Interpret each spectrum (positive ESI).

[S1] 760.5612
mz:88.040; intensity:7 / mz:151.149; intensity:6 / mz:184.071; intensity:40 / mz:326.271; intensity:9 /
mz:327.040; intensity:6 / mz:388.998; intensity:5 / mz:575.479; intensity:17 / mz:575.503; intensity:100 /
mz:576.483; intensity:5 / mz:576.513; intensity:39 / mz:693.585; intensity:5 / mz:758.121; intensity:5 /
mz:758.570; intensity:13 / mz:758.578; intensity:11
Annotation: Best ion formula, uncertain: C41H79NO9P+. This scan alone may not settle the call. Retention 13.9 min.
Peaks: 575.503 C37H67O4+ | 326.271 C19H36NO3+ | 184.071 C5H15NO4P+ | 151.149 C11H19+ | 88.040 C3H6NO2+

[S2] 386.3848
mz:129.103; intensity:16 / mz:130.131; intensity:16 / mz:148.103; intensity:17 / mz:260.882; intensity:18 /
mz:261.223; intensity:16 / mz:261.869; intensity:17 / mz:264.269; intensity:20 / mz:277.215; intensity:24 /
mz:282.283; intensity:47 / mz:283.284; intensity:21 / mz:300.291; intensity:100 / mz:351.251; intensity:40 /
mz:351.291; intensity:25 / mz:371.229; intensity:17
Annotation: No confident formula. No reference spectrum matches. Retention 13.6 min.

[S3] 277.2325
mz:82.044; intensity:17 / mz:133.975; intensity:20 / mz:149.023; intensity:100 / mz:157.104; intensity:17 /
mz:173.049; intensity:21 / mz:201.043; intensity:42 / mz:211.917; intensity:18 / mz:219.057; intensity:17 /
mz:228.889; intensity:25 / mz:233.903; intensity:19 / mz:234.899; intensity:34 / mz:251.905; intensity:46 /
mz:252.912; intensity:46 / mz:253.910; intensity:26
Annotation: No confident formula. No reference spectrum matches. Retention 14.1 min.

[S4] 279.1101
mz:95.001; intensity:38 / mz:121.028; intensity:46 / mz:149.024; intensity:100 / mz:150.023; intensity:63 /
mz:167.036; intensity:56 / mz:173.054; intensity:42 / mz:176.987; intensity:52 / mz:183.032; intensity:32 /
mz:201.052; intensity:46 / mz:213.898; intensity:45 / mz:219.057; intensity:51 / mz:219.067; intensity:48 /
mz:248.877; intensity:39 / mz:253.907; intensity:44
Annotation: Low-mass fragments fit 173.054 C6H9N2O4+. Ranked ion formulas (unconfirmed): C12H15N4O4+ (53% of fragment height). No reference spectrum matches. Retention 13.7 min.

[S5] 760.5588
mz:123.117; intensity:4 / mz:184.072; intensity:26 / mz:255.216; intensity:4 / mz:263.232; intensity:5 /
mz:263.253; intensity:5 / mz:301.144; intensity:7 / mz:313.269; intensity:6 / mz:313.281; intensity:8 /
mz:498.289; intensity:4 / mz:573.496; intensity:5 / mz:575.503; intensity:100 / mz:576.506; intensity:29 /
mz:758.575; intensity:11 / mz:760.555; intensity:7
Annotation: Likely the lipid PS O-35:2 (C41H78NO9P, [M+H]+). Retention 14.4 min.
Peaks: 760.555 precursor | 575.503 C37H67O4+ | 184.072 C5H15NO4P+ | 123.117 C9H15+

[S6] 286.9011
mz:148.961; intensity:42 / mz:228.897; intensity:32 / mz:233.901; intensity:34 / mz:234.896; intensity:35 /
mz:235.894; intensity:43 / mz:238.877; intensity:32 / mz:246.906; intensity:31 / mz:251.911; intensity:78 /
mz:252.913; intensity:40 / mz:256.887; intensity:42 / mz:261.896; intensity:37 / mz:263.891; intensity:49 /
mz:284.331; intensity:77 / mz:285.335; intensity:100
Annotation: Neutral losses: CH2O to 256.887, H2S to 252.913. No confident formula. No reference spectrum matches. Retention 13.9 min.

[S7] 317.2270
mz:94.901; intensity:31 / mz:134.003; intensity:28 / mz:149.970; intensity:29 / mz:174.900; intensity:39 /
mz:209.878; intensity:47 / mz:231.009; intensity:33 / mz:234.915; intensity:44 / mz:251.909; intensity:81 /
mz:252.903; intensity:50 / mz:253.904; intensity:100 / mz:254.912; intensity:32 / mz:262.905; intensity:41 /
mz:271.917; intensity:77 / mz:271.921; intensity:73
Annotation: No confident formula. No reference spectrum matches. Retention 14.1 min.

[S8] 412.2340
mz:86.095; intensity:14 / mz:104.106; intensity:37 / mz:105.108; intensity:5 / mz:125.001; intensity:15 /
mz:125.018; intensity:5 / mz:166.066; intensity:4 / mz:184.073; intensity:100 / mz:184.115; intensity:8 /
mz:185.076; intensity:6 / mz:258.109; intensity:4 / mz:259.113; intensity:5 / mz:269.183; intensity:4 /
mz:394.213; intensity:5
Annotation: Low-mass fragments fit 104.106 C5H14NO+, 86.095 C5H12N+. Possible markers: 104.106 (choline). No confident formula. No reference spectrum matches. Retention 13.6 min.
